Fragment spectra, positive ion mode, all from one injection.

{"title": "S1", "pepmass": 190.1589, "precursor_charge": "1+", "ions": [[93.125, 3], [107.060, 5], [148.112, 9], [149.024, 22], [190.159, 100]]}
The ion is C13H20N+. This scan alone may not settle the call. tR 542 s.

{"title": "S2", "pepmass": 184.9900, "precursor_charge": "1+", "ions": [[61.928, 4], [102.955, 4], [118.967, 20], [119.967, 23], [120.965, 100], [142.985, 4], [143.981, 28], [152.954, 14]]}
Reads as inorganic or metal-containing ion. tR 544 s.

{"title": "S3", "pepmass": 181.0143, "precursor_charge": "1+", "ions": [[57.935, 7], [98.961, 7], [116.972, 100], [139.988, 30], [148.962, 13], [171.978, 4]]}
Reads as inorganic or metal-containing ion. tR 542 s.

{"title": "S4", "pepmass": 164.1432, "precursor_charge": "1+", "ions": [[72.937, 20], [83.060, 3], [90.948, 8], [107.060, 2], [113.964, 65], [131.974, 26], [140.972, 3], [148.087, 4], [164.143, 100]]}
Reads as inorganic or metal-containing ion. tR 545 s.

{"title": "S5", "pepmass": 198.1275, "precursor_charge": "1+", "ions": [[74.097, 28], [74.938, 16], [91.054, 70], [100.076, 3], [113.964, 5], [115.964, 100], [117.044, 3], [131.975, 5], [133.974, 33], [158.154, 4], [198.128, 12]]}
The ion is C14H16N+. Some main peaks are unassigned, so the spectrum may be mixed. tR 545 s.

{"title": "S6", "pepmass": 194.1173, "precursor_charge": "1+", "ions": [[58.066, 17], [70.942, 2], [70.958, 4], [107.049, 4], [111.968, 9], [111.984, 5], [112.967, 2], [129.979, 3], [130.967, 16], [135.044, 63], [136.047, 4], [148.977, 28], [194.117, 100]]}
Likely formula C11H16NO2 ([M]+, ion C11H16NO2+). tR 541 s.
Peak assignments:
- 58.066: C3H8N+
- 107.049: C7H7O+ (C4H9NO lost)
- 135.044: C8H7O2+ (C3H9N lost)
- 194.117: C11H16NO2+ precursor
Possible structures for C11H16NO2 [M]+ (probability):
- (4-carboxyphenyl)methyl-trimethylazanium, C[N+](C)(C)Cc1ccc(C(=O)O)cc1: 0.53
- something else: 0.47

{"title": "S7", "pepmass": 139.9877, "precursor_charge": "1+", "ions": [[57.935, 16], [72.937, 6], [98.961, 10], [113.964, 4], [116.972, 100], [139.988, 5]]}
Reads as nickel adduct ion (NiC4H6N2+). tR 543 s.

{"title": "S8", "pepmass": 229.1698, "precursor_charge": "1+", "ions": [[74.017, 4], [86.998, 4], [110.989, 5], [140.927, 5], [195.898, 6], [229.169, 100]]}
Tentative composition C15H21N2+. This scan alone may not settle the call. tR 545 s.

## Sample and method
Source: Rattus
Instrument: Q Exactive
Preparation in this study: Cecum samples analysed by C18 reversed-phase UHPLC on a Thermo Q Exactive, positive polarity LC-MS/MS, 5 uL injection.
Material: cecum
Method: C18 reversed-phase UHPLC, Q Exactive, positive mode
Title: SEED - Rat Cecum
